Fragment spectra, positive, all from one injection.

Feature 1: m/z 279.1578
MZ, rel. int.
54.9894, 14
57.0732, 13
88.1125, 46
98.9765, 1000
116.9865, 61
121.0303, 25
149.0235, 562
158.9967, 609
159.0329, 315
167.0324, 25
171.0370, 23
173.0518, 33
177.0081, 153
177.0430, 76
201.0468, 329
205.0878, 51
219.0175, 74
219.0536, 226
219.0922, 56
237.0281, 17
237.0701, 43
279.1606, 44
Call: Probably not a sample metabolite as such: calcium adduct ion, CaC10H27N2O4+. Estimated probability 0.73. tR 5.3 min.

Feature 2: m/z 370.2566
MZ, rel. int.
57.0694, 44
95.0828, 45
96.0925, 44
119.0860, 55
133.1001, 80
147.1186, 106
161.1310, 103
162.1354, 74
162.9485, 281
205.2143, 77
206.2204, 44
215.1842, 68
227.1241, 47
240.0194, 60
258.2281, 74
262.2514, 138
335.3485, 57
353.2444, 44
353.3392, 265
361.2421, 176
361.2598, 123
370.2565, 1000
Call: Small ions: 119.0860 C9H11+, 57.0694 C4H9+. tR 5.3 min.

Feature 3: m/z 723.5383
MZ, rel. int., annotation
102.1281, 5, 
146.9828, 8, 
500.4761, 5, 
518.4948, 5, 
540.4733, 207, 
621.3271, 8, 
664.4686, 308, C36H68NNaO6P+ (loss of C3H9N)
721.2244, 7, 
723.5404, 1000, C39H77N2NaO6P+ precursor
Call: Tentatively the lipid SM 34:2;O2 (C39H77N2O6P, [M+Na]+). Estimated probability 0.55. tR 5.4 min.

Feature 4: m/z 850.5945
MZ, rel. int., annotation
184.0728, 170, C5H15NO4P+
667.5241, 14, 
791.5151, 44, 
829.8868, 10, 
832.5844, 885, C48H83NO8P+ (loss of H2O)
847.8593, 13, 
850.5927, 1000, C48H85NO9P+ precursor
Call: Likely the lipid PC 40:6;O (C48H84NO9P, [M+H]+). Estimated probability 0.86. tR 5.4 min.

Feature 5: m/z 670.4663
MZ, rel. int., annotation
119.0862, 219, C9H11+
385.2943, 31, 
413.3270, 11, 
519.3698, 43, C31H51O6+
533.3671, 34, 
653.4417, 1000, C40H61O7+ (loss of NH3)
670.4693, 460, C40H64NO7+ precursor
Call: Ion C40H64NO7+, likely [M+NH4]+ of C40H60O7; structure open. Estimated probability 0.79. tR 5.4 min.
Ranked candidates for C40H60O7 [M+NH4]+: CCCCCCCCCCCCCCCCCC(=O)OCC(O)C1OC(c2ccc(C)cc2)OC2COC(c3ccc(C)cc3)OC21: 0.30; CCCCCCCCCCCCCCCCCC(=O)OCC(O)C1OC(c2ccc(C)c(C)c2)OC2COC(c3ccccc3)OC21 (in silico): 0.03; CCCCCCCCCCCCCCCC(=O)OCC(O)C1OC(c2ccc(CC)cc2)OC2COC(c3ccc(CC)cc3)OC21 (in silico): 0.03; not listed: 0.64

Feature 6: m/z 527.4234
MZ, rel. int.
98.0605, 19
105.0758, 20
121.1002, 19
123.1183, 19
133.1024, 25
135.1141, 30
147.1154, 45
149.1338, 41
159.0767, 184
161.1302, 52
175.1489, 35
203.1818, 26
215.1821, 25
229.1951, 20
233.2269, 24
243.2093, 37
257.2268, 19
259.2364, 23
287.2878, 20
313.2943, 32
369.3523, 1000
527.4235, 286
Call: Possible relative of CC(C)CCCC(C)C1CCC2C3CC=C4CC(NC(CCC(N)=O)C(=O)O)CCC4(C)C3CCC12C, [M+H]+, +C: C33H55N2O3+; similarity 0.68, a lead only. Ranked ion formulas (unconfirmed): C30H59N2O3S+ (score 0.22, explains 72%). Small ions: 159.0767 C6H11N2O3+. tR 5.4 min.

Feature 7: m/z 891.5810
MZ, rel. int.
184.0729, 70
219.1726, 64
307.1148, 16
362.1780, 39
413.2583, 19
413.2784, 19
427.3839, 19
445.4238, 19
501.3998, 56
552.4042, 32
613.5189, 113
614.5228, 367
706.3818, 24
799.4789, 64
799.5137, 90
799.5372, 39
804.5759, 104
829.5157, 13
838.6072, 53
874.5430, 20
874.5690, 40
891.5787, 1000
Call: Best ion formula, uncertain: C46H85NO13P+. What was isolated is the M+1 isotope of that ion. Estimated probability 0.80. tR 5.5 min.

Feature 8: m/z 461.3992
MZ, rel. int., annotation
109.1026, 35, 
131.0863, 62, C10H11+
137.1006, 44, 
147.1192, 32, 
149.0970, 30, C10H13O+
153.0559, 29, C8H9O3+
165.0897, 46, 
167.0712, 32, C9H11O3+
177.0923, 112, C11H13O2+
191.1044, 32, 
191.1428, 37, C13H19O+
303.2326, 39, C20H31O2+
385.3412, 39, 
387.3646, 49, C27H47O+ (loss of C3H6O2)
401.3365, 119, 
401.3765, 107, C28H49O+ (loss of C2H4O2)
403.3579, 54, C27H47O2+ (loss of C3H6O)
411.3576, 54, 
425.3380, 71, 
429.3734, 347, C29H49O2+ (loss of CH4O)
443.3454, 39, 
461.3983, 1000, C30H53O3+ precursor
Call: Best ion formula, uncertain: C30H53O3+. Estimated probability 0.55. tR 5.5 min.
Ranked candidates for C30H52O3 [M+H]+: Schleicherastatin 1, CCC(CC(O)C(C)C1CCC2C3C(OC)C=C4CC(O)CCC4(C)C3CCC12C)C(C)C: 0.10; CCOC1(OC)CC2C3CC=C4CC(O)CCC4(C)C3CCC2(C)C1C(C)CCCC(C)C: 0.07; CCOC(OC)C(C)CCCC(C)C1CCC2C3CC=C4CC(O)CCC4(C)C3CCC12C: 0.05; COCc1c(C)c(C)c(O)c2c1OC(C)(CCCC(C)CCCC(C)CCCC(C)C)CC2: 0.04; COC1(OC)CCC2(C)C(C1)C(=O)CC1C2CCC2(C)C(C(C)CCC(C)C(C)C)CCC12: 0.03; not listed: 0.71

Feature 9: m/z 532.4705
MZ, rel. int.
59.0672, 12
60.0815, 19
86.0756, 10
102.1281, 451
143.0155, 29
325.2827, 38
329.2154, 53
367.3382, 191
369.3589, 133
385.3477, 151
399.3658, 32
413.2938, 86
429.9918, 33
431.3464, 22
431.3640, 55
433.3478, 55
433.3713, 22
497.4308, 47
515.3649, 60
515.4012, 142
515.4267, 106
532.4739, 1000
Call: Best ion formula, uncertain: C34H62NO3+. tR 5.5 min.

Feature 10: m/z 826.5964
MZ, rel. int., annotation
184.0731, 202, C5H15NO4P+
808.5826, 1000, C46H83NO8P+ (loss of H2O)
826.5925, 704, C46H85NO9P+ precursor
Call: Ion C46H85NO9P+, likely [M+H]+ of C46H84NO9P; structure open. Class: Glycerophospholipids. Estimated probability 0.84. tR 5.5 min.

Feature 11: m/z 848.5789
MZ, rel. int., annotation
184.0724, 9, 
219.1740, 5, 
369.3544, 6, 
525.2708, 6, 
552.3448, 6, 
553.3471, 23, C25H55NaO9P+
647.4932, 10, 
665.5135, 151, 
771.5151, 28, 
775.4927, 8, 
787.5204, 10, 
788.5302, 15, 
789.5040, 234, C43H75NaO9P+ (loss of C3H9N)
813.6068, 5, 
830.5833, 11, 
830.6239, 7, 
831.5220, 11, 
831.5461, 13, 
845.8287, 7, 
848.5757, 1000, C46H84NNaO9P+ precursor
Call: Likely the lipid PC 38:4;O (C46H84NO9P, [M+Na]+). Estimated probability 0.85. tR 5.5 min.

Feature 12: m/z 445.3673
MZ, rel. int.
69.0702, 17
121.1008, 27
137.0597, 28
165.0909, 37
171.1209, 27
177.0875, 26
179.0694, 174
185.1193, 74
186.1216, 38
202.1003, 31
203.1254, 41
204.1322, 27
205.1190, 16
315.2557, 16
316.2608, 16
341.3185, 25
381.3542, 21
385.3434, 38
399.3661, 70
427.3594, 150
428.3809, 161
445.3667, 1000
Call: Composition C29H49O3+; not identified further. tR 5.6 min.

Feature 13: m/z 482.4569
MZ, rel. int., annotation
59.0676, 27, 
89.0616, 54, 
133.0844, 78, 
177.1101, 93, 
178.0930, 34, 
195.1283, 43, 
252.2647, 77, 
264.2689, 962, C18H34N+
265.2217, 25, 
282.2762, 101, 
283.1754, 422, 
348.3211, 19, 
373.0958, 20, 
434.4282, 32, 
446.4322, 91, 
447.3918, 54, 
447.4336, 54, 
464.4022, 22, 
464.4489, 1000, C30H58NO2+ (loss of H2O)
465.3818, 345, 
465.4331, 33, 
482.4619, 227, C30H60NO3+ precursor
Call: Tentatively the lipid Cer 30:1;O2 (C30H59NO3, [M+H]+). This scan alone may not settle the call. Estimated probability 0.55. tR 5.6 min.

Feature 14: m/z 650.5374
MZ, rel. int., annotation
233.2274, 10, 
241.1941, 14, 
243.2086, 19, 
261.2184, 27, 
335.2574, 37, 
337.2747, 63, C21H37O3+
339.2860, 16, 
369.3547, 15, 
505.4406, 10, 
523.4432, 12, 
541.4622, 25, 
597.4849, 330, 
615.4986, 1000, C39H67O5+ (loss of H2O + NH3)
632.5276, 23, 
633.3426, 25, 
650.5341, 111, C39H72NO6+ precursor
Call: Ion C39H72NO6+, likely [M+NH4]+ of C39H68O6; structure open. Class: Glycerolipids. Estimated probability 0.89. tR 5.6 min.

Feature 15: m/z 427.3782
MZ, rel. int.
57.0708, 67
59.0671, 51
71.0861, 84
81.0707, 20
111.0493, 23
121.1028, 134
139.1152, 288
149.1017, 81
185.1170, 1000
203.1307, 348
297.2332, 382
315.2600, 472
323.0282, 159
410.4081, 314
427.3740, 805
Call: Small ions: 71.0861 C5H11+, 57.0708 C4H9+. tR 5.6 min.

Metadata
Source: Rattus norvegicus
Material: plasma
Genotype: high capacity runner
Time: 52 weeks of diet
Treatment: caloric restriction 40%
Feeding state: Fast
Method: reversed phase LC-QTOF
Project: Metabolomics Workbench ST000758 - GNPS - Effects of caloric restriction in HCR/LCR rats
Keywords: Metabolomics Workbench, ST000758, MS analysis
Accession: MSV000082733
